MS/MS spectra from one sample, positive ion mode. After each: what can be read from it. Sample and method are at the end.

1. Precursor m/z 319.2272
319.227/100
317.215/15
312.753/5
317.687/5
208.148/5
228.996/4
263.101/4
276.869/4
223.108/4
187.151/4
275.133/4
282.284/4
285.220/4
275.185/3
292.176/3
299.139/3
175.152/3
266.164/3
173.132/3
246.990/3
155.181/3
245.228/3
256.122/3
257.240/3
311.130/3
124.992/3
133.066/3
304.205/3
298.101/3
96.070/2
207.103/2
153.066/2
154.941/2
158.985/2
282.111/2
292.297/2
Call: Precursor loses C2H2O3 to 245.228. The ion is C18H32NaO3+. This ion alone may not settle the call. Retention 495 s.

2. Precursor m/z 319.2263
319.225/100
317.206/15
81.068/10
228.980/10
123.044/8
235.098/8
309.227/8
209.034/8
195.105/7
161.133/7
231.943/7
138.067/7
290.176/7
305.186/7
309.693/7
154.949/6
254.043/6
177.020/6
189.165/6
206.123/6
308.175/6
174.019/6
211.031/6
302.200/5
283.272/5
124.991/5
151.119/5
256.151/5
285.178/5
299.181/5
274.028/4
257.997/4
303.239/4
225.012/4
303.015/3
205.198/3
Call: Precursor loses NH3 to 302.200. Low-mass fragments fit 161.133 C12H17+. No formula scored well. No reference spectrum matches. Retention 493 s.

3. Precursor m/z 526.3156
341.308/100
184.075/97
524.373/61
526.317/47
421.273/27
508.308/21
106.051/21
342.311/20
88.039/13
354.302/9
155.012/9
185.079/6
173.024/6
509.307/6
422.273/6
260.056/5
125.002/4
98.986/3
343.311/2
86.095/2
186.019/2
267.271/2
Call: Precursor loses H2O to 508.308. A weak lead: LPS 18:0, C24H48NO9P, [M+H]+. Retention 498 s.

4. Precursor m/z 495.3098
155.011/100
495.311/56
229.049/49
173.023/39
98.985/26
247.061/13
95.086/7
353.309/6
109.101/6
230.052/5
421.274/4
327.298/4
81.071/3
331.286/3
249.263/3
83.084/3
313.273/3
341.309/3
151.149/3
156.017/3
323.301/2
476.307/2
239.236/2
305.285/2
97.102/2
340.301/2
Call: Probably LPG O-18:2, C24H47O8P, as [M+H]+. Retention 502 s.

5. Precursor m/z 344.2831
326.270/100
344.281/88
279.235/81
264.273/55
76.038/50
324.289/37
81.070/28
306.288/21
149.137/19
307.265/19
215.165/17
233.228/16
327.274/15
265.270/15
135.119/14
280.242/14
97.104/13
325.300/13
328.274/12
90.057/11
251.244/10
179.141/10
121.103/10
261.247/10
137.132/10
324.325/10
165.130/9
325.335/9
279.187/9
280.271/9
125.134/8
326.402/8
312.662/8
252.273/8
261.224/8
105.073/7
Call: Tentative composition C19H38NO4+. Retention 497 s.

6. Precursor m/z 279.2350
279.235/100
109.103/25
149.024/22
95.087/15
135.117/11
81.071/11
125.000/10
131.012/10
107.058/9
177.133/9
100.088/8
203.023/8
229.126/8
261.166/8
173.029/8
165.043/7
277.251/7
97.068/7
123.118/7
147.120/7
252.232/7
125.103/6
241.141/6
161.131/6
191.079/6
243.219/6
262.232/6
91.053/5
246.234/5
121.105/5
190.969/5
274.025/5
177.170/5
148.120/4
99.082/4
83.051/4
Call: The ion is C18H31O2+. A better scan would help confirm this. Retention 494 s.

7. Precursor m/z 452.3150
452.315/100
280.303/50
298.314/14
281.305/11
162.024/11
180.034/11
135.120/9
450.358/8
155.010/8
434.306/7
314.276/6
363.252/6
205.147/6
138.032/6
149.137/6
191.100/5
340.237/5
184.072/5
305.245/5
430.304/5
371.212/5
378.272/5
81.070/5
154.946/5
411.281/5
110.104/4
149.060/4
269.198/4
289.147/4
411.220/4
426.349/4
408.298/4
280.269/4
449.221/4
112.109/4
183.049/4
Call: Precursor loses H2O to 434.306. Tentative composition C22H47NO6P+. Retention 493 s.

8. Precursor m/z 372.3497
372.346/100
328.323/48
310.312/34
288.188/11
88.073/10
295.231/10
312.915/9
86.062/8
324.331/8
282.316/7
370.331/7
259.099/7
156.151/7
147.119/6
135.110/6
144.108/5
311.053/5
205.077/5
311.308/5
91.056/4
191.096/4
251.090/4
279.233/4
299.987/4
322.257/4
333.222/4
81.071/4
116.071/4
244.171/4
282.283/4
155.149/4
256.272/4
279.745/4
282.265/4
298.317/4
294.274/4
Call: Tentative composition C22H46NO3+. Retention 499 s.

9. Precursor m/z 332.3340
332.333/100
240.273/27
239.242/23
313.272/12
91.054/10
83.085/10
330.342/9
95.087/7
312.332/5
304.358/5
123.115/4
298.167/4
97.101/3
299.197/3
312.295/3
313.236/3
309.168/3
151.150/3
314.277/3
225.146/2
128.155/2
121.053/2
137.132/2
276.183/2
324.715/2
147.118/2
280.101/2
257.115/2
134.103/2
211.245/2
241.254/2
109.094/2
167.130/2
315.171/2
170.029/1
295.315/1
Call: Tentative composition C23H42N+. Retention 495 s.

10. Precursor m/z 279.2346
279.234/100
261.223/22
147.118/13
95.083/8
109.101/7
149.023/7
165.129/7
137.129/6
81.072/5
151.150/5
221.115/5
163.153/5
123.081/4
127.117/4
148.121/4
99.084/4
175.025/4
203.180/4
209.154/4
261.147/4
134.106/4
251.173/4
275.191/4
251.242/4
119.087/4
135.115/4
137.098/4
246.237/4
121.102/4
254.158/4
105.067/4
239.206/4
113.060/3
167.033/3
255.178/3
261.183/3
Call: Tentative composition C18H31O2+. Retention 495 s.

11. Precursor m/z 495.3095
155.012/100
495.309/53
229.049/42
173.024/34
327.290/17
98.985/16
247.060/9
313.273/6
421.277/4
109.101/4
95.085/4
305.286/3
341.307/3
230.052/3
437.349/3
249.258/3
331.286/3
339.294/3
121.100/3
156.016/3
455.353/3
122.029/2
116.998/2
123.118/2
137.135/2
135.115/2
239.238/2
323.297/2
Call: Probably LPG O-18:2, C24H47O8P, as [M+H]+. Retention 500 s.

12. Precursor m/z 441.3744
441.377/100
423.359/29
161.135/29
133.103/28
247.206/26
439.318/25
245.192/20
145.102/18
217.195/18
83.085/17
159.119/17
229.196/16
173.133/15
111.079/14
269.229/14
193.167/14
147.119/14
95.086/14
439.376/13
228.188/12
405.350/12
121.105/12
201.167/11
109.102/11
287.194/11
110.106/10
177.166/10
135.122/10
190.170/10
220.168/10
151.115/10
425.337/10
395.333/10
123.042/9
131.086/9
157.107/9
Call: Precursor loses C2H6O to 395.333. The ion is C30H49O2+. Retention 498 s.

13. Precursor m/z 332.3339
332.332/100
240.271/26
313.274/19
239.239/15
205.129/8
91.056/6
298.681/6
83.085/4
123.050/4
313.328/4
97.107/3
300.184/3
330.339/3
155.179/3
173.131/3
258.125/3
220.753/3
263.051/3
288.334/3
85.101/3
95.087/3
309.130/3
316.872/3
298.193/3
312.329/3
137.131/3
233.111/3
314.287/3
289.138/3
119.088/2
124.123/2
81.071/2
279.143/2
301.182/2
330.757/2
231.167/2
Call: Tentatively Benzyl-dimethyl-tetradecylammonium, CCCCCCCCCCCCCC[N+](C)(C)Cc1ccccc1 or a related isomer (C23H42N, [M]+). Retention 498 s.

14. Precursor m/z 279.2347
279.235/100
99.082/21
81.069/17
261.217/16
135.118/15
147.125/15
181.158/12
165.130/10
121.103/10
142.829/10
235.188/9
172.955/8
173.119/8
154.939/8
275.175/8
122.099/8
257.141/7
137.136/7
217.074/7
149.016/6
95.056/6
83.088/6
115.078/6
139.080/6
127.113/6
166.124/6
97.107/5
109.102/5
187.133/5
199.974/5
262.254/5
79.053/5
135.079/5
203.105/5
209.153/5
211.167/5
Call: Tentative composition C18H31O2+. A better scan would help confirm this. Retention 497 s.

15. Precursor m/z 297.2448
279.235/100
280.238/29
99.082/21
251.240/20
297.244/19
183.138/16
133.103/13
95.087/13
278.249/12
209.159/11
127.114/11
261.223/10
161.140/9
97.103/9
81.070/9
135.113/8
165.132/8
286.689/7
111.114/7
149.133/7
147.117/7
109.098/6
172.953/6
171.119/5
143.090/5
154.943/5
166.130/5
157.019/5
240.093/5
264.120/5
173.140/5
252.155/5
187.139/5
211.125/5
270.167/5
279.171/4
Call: Precursor loses H2O to 279.235, CH2O2 to 251.240. Ion C18H33O3+, likely [M+H]+ of C18H32O3; structure open. Retention 499 s.

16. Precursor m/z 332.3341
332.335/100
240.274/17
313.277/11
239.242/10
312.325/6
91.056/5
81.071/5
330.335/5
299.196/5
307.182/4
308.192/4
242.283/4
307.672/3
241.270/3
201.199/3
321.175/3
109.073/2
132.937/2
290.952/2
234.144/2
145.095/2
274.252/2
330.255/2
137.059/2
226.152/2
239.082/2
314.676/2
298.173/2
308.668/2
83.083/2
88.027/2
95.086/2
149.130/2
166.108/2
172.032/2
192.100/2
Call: The ion is C23H42N+. A better scan would help confirm this. Retention 497 s.

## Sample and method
Organism or sample type: Mus musculus
MS platform: maXis
Study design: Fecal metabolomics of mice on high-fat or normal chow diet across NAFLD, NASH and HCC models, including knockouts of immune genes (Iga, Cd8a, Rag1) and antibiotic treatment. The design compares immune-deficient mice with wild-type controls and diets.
Extract: ethanol-water (9:1)
Treatment: normal chow diet
Strain: C57Bl/6
Health: NASH, adenomas, CD8KO
Method: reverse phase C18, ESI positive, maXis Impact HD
Material: feces
Time: 11 months
Genotype: Cd8a knockout
Antibiotics: none
Study: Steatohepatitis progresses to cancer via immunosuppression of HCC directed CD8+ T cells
